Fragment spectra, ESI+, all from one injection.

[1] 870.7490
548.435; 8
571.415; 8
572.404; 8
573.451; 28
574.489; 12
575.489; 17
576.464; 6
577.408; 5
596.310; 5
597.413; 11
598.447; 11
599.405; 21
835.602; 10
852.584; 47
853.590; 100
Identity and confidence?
Tentative composition C55H98NO6+. The selected precursor is its M+2 isotope peak. Retention 20.9 min.

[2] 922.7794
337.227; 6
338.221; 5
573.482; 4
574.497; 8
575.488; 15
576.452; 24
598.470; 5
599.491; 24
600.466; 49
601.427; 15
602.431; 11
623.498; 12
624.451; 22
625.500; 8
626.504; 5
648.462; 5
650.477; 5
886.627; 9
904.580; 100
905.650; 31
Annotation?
Tentative composition C59H104NO6+. Much of the strong signal is not assigned to this ion. Retention 21.0 min.

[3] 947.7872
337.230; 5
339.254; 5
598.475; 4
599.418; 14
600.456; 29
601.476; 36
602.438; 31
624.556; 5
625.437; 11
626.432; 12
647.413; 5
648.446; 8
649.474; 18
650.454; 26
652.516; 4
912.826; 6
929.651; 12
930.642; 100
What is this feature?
Tentative composition C61H104NO6+. The selected precursor is its M+1 isotope peak. Retention 21.0 min.

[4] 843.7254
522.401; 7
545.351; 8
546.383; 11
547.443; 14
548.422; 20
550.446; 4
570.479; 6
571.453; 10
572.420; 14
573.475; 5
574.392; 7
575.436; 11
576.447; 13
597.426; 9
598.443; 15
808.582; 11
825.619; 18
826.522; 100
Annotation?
Tentative composition C53H96NO6+. The selected precursor is its M+1 isotope peak. Retention 21.0 min.

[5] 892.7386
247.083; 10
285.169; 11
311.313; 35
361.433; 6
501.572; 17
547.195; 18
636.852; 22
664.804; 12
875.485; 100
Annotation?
Tentative composition C57H98NO6+. Much of the strong signal is not assigned to this ion. Retention 21.0 min.

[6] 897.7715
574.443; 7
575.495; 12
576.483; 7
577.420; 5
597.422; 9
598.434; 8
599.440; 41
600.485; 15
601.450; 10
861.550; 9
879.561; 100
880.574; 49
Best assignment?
Tentative composition C57H102NO6+. The selected precursor is its M+1 isotope peak. Retention 21.1 min.

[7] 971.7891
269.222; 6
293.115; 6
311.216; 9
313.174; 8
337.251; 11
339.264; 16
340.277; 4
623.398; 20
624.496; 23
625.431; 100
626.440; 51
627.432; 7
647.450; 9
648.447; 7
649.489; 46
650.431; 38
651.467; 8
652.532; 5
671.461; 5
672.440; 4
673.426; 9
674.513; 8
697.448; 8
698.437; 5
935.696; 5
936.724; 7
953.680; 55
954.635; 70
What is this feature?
Tentative composition C63H104NO6+. The selected precursor is its M+1 isotope peak. Retention 21.1 min.

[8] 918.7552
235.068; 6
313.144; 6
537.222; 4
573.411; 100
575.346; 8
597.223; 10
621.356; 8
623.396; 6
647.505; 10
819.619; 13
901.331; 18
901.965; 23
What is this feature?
Tentative composition C59H100NO6+. Retention 21.2 min.
Fragment ions: 313.144 C19H21O4+; 573.411 C35H57O6+; 647.505 C43H67O4+

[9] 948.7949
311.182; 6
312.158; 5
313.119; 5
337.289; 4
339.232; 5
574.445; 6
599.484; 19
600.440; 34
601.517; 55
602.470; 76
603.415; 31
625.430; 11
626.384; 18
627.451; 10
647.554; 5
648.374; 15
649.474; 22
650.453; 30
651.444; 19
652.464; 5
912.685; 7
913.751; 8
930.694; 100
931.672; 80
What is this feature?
Tentative composition C61H106NO6+. Much of the strong signal is not assigned to this ion. Retention 21.2 min.

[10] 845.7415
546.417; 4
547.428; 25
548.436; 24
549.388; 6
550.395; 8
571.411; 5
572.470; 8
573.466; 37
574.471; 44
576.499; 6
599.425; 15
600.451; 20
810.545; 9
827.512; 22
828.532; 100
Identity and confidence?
Tentative composition C53H98NO6+. The selected precursor is its M+1 isotope peak. Retention 21.2 min.

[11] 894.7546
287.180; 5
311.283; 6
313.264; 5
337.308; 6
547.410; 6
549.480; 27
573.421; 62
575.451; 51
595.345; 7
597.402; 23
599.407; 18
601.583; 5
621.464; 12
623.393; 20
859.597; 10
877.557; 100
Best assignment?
Tentative composition C57H100NO6+. Much of the strong signal is not assigned to this ion. Retention 21.4 min.

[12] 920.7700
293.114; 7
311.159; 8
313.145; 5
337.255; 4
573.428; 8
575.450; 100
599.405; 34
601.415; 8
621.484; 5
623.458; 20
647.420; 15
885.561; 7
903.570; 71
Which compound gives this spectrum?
Tentative composition C59H102NO6+. Retention 21.6 min.

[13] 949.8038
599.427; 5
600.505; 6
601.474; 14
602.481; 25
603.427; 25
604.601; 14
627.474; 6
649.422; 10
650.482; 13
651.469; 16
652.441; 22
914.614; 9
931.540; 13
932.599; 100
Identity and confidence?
Tentative composition C61H106NO6+. The selected precursor is its M+1 isotope peak. Retention 21.6 min.

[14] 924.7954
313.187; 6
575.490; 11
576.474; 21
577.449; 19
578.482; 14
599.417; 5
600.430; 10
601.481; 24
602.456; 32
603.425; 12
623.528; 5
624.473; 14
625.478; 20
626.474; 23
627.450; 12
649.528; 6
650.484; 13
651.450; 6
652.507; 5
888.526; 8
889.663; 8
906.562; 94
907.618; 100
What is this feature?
Tentative composition C59H106NO6+. Much of the strong signal is not assigned to this ion. Retention 21.7 min.

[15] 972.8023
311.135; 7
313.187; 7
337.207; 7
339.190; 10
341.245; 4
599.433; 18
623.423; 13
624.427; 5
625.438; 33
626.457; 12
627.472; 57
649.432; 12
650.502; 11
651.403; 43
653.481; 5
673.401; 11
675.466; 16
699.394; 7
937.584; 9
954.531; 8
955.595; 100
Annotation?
Tentative composition C63H106NO6+. This scan alone may not settle the call. Much of the strong signal is not assigned to this ion. Retention 21.8 min.

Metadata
Organism or sample type: Mus musculus
Acquired on: LTQ-FT Thermo Scientific
Method: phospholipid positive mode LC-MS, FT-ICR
Treatment: fed normal chow diet
Genotype: wild type
Material: hepatocyte lipid droplets
Title: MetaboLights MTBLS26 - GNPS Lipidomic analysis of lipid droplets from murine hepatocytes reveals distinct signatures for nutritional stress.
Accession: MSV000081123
